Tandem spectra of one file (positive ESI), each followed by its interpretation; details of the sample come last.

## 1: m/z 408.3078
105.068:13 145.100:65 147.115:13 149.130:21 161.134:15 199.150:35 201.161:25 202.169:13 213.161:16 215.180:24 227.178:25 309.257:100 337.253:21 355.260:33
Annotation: Tentatively 12-Ketolithocholic acid, CC(CCC(=O)O)C1CCC2C3CCC4CC(O)CCC4(C)C3CC(=O)C12C (C24H38O4, [M+NH4]+). RT = 6.0 min.
Structure candidates for C24H38O4 [M+NH4]+, most likely first: 12-Ketolithocholic acid, CC(CCC(=O)O)C1CCC2C3CCC4CC(O)CCC4(C)C3CC(=O)C12C: 0.55; 7beta-Hydroxy-12-oxo-5beta-cholan-24-oic Acid, CC(CCC(=O)O)C1CCC2C3C(O)CC4CCCCC4(C)C3CC(=O)C12C: 0.07; 3a,7k-chenodeoxy-cholic-acid, CC(CCC(=O)O)C1CCC2C3C(=O)CC4CC(O)CCC4(C)C3CCC12C: 0.06; not listed: 0.32
Fragment ions: 105.068 C8H9+; 145.100 C11H13+; 147.115 C11H15+; 201.161 C15H21+; 215.180 C16H23+; 309.257 C23H33+ (CH9NO4 lost); 337.253 C24H33O+ (H9NO3 lost); 355.260 C24H35O2+ (2 H2O + NH3 lost)

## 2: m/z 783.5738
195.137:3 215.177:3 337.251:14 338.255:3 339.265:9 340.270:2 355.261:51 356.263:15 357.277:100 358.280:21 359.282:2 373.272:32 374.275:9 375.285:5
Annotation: Tentatively CC(CCC(=O)O)C1CCC2C3C(O)CC4CC(OC(=O)CCC(C)C5CCC6C7C(O)CC8CC(O)CCC8(C)C7CC(O)C56C)CCC4(C)C3CCC12C or a related isomer (C48H78O8, [M+H]+). RT = 6.3 min.
Structure candidates for C48H78O8 [M+H]+, most likely first: CC(CCC(=O)O)C1CCC2C3C(O)CC4CC(OC(=O)CCC(C)C5CCC6C7C(O)CC8CC(O)CCC8(C)C7CC(O)C56C)CCC4(C)C3CCC12C: 0.38; CC(CCC(=O)OC1CCC2(C)C(C1)CC(O)C1C2CC(O)C2(C)C(C(C)CCC(=O)O)CCC12)C1CCC2C3CCC4CC(O)CCC4(C)C3CC(O)C12C: 0.10; CC(CCC(=O)OC1CCC2(C)C(C1)CC(O)C1C2CC(O)C2(C)C(C(C)CCC(=O)O)CCC12)C1CCC2C3C(O)CC4CC(O)CCC4(C)C3CCC12C: 0.07; not listed: 0.45
Fragment ions: 337.251 C24H33O+; 339.265 C24H35O+; 355.261 C24H35O2+; 357.277 C24H37O2+; 373.272 C24H37O3+; 375.285 C24H39O3+

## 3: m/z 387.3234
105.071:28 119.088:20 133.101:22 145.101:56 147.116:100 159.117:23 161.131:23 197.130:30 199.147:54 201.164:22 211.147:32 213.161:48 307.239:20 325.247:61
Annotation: Fragments with one fitting formula: 159.117 C12H15+, 147.116 C11H15+, 145.101 C11H13+, 133.101 C10H13+. No confident formula. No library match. RT = 6.0 min

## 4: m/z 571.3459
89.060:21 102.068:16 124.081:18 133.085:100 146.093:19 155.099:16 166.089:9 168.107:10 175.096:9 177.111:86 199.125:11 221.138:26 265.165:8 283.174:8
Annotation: Fragments with one fitting formula: 89.060 C4H9O2+. Possible markers: 89.060 (polyethylene glycol unit). No confident formula. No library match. RT = 4.6 min

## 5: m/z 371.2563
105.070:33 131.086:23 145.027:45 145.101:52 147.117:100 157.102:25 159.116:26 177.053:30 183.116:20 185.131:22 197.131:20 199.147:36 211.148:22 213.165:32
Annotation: Ion formula probably C24H35O3+. This scan alone may not settle the call. RT = 6.1 min.
Fragment ions: 105.070 C8H9+; 131.086 C10H11+; 145.027 C9H5O2+; 145.101 C11H13+; 147.117 C11H15+; 157.102 C12H13+; 159.116 C12H15+; 177.053 C10H9O3+; 183.116 C14H15+; 185.131 C14H17+; 197.131 C15H17+; 199.147 C15H19+; 211.148 C16H19+; 213.165 C16H21+

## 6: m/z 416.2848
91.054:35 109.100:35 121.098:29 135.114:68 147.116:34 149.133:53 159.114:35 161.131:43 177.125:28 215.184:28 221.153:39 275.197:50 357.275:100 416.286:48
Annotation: Ion formula probably C19H38N5O5+. This spectrum alone may not be enough to confirm it. RT = 6.3 min.
Fragment ions: 91.054 C7H7+; 109.100 C8H13+; 121.098 C4H13N2O2+; 147.116 C11H15+; 149.133 C11H17+; 161.131 C12H17+; 215.184 C10H23N4O+; 221.153 C14H21O2+; 416.286 C19H38N5O5+ (precursor)

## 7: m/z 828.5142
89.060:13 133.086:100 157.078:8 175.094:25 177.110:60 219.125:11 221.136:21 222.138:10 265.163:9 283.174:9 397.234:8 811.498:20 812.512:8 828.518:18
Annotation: [M+NH4]+ of C36H74O19, probably OCCOCCOCCOCCOCCOCCOCCOCCOCCOCCOCCOCCOCCOCCOCCOCCOCCOCCO. RT = 3.8 min.
Structure candidates for C36H74O19 [M+NH4]+, most likely first: OCCOCCOCCOCCOCCOCCOCCOCCOCCOCCOCCOCCOCCOCCOCCOCCOCCOCCO: 0.73; not listed: 0.27
Fragment ions: 89.060 C4H9O2+ (piece *CCOCCO); 133.086 C6H13O3+ (piece *CCOCCOCCO); 175.094 C8H15O4+; 177.110 C8H17O4+ (piece *CCOCCOCCOCCO); 221.136 C10H21O5+ (piece *CCOCCOCCOCCOCCO); 265.163 C12H25O6+ (piece *CCOCCOCCOCCOCCOCCO); 283.174 C12H27O7+ (piece *OCCOCCOCCOCCOCCOCCO); 397.234 C25H33O4+; 828.518 C36H78NO19+ (precursor)

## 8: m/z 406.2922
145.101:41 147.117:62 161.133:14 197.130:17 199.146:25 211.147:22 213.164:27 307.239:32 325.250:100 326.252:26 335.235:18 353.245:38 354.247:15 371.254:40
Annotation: C24H40NO4+; most likely C24H36O4 as [M+NH4]+. No structure assigned. Class: Steroids and steroid derivatives. RT = 6.0 min.
Structure candidates, most likely first: 3,12-Diketocholanic acid, CC(CCC(=O)O)C1CCC2C3CCC4CC(=O)CCC4(C)C3CC(=O)C12C as [M+NH4]+: 0.49; CC(CCC(N)=O)C1CCC2C3C(O)CC4CC(O)CCC4(C)C3CC(=O)C12C as [M+H]+: 0.04; 7,12-Dioxo-5beta-cholan-24-oic acid, CC(CCC(=O)O)C1CCC2C3C(=O)CC4CCCCC4(C)C3CC(=O)C12C as [M+NH4]+: 0.03; not listed: 0.44
Fragment ions: 145.101 C11H13+; 147.117 C11H15+; 161.133 C12H17+; 197.130 C15H17+; 199.146 C15H19+; 211.147 C16H19+; 213.164 C16H21+; 307.239 C23H31+ (CH9NO4 lost); 325.250 C23H33O+ (CH7NO3 lost); 335.235 C24H31O+ (H9NO3 lost); 353.245 C24H33O2+ (2 H2O + NH3 lost); 371.254 C24H35O3+ (H2O + NH3 lost)

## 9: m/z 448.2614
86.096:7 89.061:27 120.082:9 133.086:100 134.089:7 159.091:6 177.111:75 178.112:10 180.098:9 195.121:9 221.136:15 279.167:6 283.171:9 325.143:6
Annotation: Fragments with one fitting formula: 89.061 C4H9O2+, 86.096 C5H12N+. Possible markers: 89.061 (polyethylene glycol unit). No confident formula. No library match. RT = 3.9 min

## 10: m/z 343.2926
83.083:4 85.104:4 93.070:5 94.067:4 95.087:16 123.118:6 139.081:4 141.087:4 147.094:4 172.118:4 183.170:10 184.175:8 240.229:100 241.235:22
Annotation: Ion formula probably C19H39N2O3+. Class: Carboxylic acids and derivatives. This scan alone may not settle the call. RT = 5.4 min.
Fragment ions: 93.070 C7H9+; 240.229 C15H30NO+

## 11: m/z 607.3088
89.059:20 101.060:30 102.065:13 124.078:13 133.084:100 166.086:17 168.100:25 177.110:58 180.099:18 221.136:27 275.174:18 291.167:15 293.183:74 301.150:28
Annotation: Ion formula probably C33H43N4O7+. This scan alone may not settle the call. RT = 5.0 min.
Fragment ions: 101.060 C5H9O2+; 166.086 C9H12NO2+; 168.100 C9H14NO2+; 275.174 C16H23N2O2+; 301.150 C12H21N4O5+

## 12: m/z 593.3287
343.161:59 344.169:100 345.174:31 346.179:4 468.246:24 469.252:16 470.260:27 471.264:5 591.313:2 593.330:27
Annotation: C33H45N4O6+; most likely C33H44N4O6 as [M+H]+. No structure assigned. Class: Tetrapyrroles and derivatives. RT = 4.4 min.
Structure candidates for C33H44N4O6 [M+H]+, most likely first: CCC1=C(C)C(=O)NC1CC1=NC(=Cc2[nH]c(CC3NC(=O)C(CC)C3C)c(C)c2CCC(=O)O)C(CCC(=O)O)=C1C (in silico): 0.12; CCC=C(C)C(Cc1[nH]c(C=C2N=C(CC3NC(=O)C(C)=C3CC)C(C)=C2CCC(=O)O)c(CCC(=O)O)c1C)NC=O: 0.04; not listed: 0.84
Fragment ions: 468.246 C26H34N3O5+; 470.260 C26H36N3O5+; 593.330 C33H45N4O6+ (precursor)

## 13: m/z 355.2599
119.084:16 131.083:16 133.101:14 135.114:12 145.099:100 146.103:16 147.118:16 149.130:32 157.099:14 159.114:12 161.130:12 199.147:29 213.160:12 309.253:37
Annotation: Tentatively 12-Ketolithocholic acid, CC(CCC(=O)O)C1CCC2C3CCC4CC(O)CCC4(C)C3CC(=O)C12C (C24H38O4, [M+H-2H2O]+). Class: Steroids and steroid derivatives. RT = 5.9 min.
Structure candidates for C24H38O4 [M+H-2H2O]+, most likely first: 12-Ketolithocholic acid, CC(CCC(=O)O)C1CCC2C3CCC4CC(O)CCC4(C)C3CC(=O)C12C: 0.68; not listed: 0.32
Fragment ions: 119.084 C9H11+; 133.101 C10H13+; 145.099 C11H13+; 147.118 C11H15+; 149.130 C11H17+; 199.147 C15H19+

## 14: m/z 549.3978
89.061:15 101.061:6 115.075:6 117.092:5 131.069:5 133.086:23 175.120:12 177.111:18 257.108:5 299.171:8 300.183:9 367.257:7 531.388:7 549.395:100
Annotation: Neutral losses: H2O to 531.388. Fragments with one fitting formula: 89.061 C4H9O2+. Possible markers: 89.061 (polyethylene glycol unit). No confident formula. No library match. RT = 5.1 min

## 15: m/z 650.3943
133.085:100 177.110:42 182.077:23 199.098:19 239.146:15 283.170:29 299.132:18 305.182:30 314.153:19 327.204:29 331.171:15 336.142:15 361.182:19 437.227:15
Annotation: Ion formula probably C28H60NO15+. This scan alone may not settle the call. RT = 4.0 min.
Fragment ions: 133.085 C6H13O3+; 177.110 C8H17O4+; 239.146 C10H23O6+; 283.170 C19H23O2+; 299.132 C11H23O9+; 314.153 C22H20NO+; 336.142 C17H22NO6+

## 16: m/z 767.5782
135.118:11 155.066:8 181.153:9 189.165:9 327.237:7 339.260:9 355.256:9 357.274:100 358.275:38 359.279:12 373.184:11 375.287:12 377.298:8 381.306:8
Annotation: C48H79O7+; most likely C48H78O7 as [M+H]+. No structure assigned. Class: Steroids and steroid derivatives. RT = 5.9 min.
Structure candidates for C48H78O7 [M+H]+, most likely first: CC(CCC(=O)OC1CCC2(C)C(C1)CC(O)C1C2CCC2(C)C(C(C)CCC(=O)O)CCC12)C1CCC2C3C(O)CC4CC(O)CCC4(C)C3CCC12C: 0.15; CC(CCC(=O)OC1CCC2(C)C(CCC3C2CC(O)C2(C)C(C(C)CCC(=O)O)CCC32)C1)C1CCC2C3CCC4CC(O)CCC4(C)C3CC(O)C12C: 0.04; not listed: 0.81
Fragment ions: 189.165 C14H21+; 357.274 C24H37O2+; 375.287 C24H39O3+

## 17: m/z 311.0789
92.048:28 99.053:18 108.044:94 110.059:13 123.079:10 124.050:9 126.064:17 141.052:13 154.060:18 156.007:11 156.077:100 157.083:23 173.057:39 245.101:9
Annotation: [M+H]+ of C12H14N4O4S, probably Sulfadimethoxine, COc1cc(NS(=O)(=O)c2ccc(N)cc2)nc(OC)n1. Class: Benzene and substituted derivatives. RT = 4.3 min.
Structure candidates for C12H14N4O4S [M+H]+, most likely first: Sulfadimethoxine, COc1cc(NS(=O)(=O)c2ccc(N)cc2)nc(OC)n1: 0.81; sulphamoprine, COc1cc(OC)nc(NS(=O)(=O)c2ccc(N)cc2)n1: 0.09; Sulfadoxine, COc1ncnc(NS(=O)(=O)c2ccc(N)cc2)c1OC: 0.04; not listed: 0.06
Fragment ions: 92.048 C6H6N+ (piece *c1ccc(N)cc1); 108.044 C6H6NO+; 110.059 C6H8NO+; 123.079 C8H11O+; 124.050 C5H6N3O+; 154.060 C6H8N3O2+ (piece *Nc1cc(OC)nc(OC)n1); 245.101 C12H13N4O2+ (H2O2S lost)

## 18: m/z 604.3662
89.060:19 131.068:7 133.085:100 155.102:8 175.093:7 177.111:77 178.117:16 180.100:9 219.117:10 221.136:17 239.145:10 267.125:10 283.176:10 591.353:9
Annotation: Ion formula probably C30H54NO11+. RT = 4.2 min.
Fragment ions: 89.060 C4H9O2+; 131.068 C6H11O3+; 133.085 C6H13O3+; 177.111 C8H17O4+; 180.100 C10H14NO2+; 219.117 C17H15+; 221.136 C10H21O5+

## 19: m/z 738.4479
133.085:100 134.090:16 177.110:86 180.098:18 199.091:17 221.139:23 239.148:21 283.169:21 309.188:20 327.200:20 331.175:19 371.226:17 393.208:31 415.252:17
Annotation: No confident formula. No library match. RT = 4.1 min

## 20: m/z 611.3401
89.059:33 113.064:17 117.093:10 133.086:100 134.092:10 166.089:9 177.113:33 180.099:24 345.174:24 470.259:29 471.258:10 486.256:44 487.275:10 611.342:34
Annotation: C33H47N4O7+; most likely C33H46N4O7 as [M+H]+. No structure assigned. Class: Tetrapyrroles and derivatives. This scan alone may not settle the call. RT = 4.1 min.
Structure candidates for C33H46N4O7 [M+H]+, most likely first: CCC1C(C=C2NC(Cc3[nH]c(CC4NC(=O)C(C(C)O)=C4C)c(C)c3CCC(=O)O)=C(CCC(=O)O)C2C)NC(=O)C1C: 0.05; CC=C1C(O)NC(Cc2[nH]c(C=c3[nH]c(=C(O)C4NC(=O)C(C)C4CC)c(C)c3CCC(=O)O)c(CCC(=O)O)c2C)C1C: 0.05; not listed: 0.90
Fragment ions: 345.174 C14H25N4O6+; 470.259 C26H36N3O5+; 486.256 C26H36N3O6+; 487.275 C27H39N2O6+; 611.342 C33H47N4O7+ (precursor)

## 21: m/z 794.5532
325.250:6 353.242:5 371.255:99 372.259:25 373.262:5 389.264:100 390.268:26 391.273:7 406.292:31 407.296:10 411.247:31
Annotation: Ion formula probably C48H76NO8+. Another ion of the same compound would help confirm this. RT = 6.0 min.
Fragment ions: 325.250 C23H33O+; 371.255 C24H35O3+; 389.264 C24H37O4+; 406.292 C24H40NO4+

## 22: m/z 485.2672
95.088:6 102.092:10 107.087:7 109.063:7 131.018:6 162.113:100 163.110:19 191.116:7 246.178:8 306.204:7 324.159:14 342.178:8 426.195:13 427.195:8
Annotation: Neutral losses: C3H9N to 426.195. Fragments with one fitting formula: 102.092 C5H12NO+. No confident formula. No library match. RT = 5.8 min

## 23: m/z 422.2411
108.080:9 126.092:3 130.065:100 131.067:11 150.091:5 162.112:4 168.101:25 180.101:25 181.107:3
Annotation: C25H32N3O3+; most likely C25H31N3O3 as [M+H]+. No structure assigned. RT = 5.4 min.
Fragment ions: 108.080 C7H10N+; 130.065 C9H8N+; 150.091 C9H12NO+; 162.112 C7H16NO3+; 168.101 C9H14NO2+; 180.101 C10H14NO2+

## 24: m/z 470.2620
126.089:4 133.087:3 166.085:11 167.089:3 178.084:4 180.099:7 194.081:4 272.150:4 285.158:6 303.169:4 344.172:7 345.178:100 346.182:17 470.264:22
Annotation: Ion formula probably C26H36N3O5+. This scan alone may not settle the call. RT = 4.3 min.
Fragment ions: 166.085 C9H12NO2+; 194.081 C10H12NO3+; 285.158 C17H21N2O2+; 345.178 C19H25N2O4+; 470.264 C26H36N3O5+ (precursor)

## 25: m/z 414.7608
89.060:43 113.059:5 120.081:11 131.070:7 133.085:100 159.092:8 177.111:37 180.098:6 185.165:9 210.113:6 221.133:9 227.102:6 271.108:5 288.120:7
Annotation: Fragments with one fitting formula: 120.081 C8H10N+, 89.060 C4H9O2+. Possible markers: 89.060 (polyethylene glycol unit). No confident formula. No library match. RT = 3.8 min

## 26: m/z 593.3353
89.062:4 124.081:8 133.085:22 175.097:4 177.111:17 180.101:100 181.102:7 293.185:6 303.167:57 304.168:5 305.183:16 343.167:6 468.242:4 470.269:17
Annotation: Tentatively Urobilinogen, CCC1=C(C)C(Cc2[nH]c(Cc3[nH]c(CC4NC(=O)C(C)=C4CC)c(C)c3CCC(=O)O)c(CCC(=O)O)c2C)NC1=O (C33H44N4O6, [M+H]+). Class: Tetrapyrroles and derivatives. RT = 5.4 min.
Structure candidates for C33H44N4O6 [M+H]+, most likely first: Urobilinogen, CCC1=C(C)C(Cc2[nH]c(Cc3[nH]c(CC4NC(=O)C(C)=C4CC)c(C)c3CCC(=O)O)c(CCC(=O)O)c2C)NC1=O: 0.54; CCC1=C(C)C(Cc2[nH]c(Cc3[nH]c(CC4NC(=O)C(CC)=C4C)c(C)c3CCC(=O)O)c(CCC(=O)O)c2C)NC1=O: 0.08; not listed: 0.38
Fragment ions: 180.101 C10H14NO2+; 293.185 C16H25N2O3+; 343.167 C24H23O2+; 470.269 C31H36NO3+

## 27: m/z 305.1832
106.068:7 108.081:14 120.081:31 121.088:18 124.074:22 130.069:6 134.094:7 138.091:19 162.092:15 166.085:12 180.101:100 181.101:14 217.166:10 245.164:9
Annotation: Ion formula probably C17H25N2O3+. RT = 4.0 min.
Fragment ions: 108.081 C7H10N+; 120.081 C8H10N+; 124.074 C7H10NO+; 138.091 C8H12NO+; 162.092 C10H12NO+; 166.085 C9H12NO2+; 180.101 C10H14NO2+; 181.101 C14H13+; 245.164 C15H21N2O+ (C2H4O2 lost)

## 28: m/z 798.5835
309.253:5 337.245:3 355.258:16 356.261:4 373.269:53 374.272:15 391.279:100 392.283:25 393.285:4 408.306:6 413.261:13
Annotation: Ion formula probably C48H80NO8+. Another ion of the same compound would help confirm this. RT = 5.9 min.
Fragment ions: 373.269 C24H37O3+; 391.279 C24H39O4+

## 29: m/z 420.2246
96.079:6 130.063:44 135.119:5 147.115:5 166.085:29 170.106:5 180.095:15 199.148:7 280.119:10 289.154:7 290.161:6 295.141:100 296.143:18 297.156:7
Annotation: Candidate ion formulas, none certain: C25H30N3O3+ 0.52. If right, neutral C25H29N3O3, [M+H]+. If C25H30N3O3+: main product ions: 297.156 C18H21N2O2+, 295.141 C18H19N2O2+, 289.154 C16H21N2O3+, 199.148 C15H19+, 166.085 C9H12NO2+, 147.115 C11H15+, 96.079 C6H10N+. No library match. RT = 5.3 min

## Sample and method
Listed for the study as a whole: Homo sapiens, Bacteria
Instrument: Orbitrap Fusion
Preparation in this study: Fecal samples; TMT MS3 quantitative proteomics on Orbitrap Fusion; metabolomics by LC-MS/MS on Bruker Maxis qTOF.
Dataset: UC Severity Multiomics MSV000082094
Accession: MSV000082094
